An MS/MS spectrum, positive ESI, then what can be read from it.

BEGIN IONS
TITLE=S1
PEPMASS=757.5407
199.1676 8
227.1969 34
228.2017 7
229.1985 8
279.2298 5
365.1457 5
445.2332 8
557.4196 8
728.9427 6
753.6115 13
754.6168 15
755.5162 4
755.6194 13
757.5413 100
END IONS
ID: Unknown. Elutes at 10.6 min.

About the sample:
Organism or sample type: Homo sapiens
MS platform: maXis
Study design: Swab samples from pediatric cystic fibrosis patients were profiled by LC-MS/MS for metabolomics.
Clinical group: pediatric cystic fibrosis
Method: maXis LC-MS/MS
Project: Pediatric CF samples
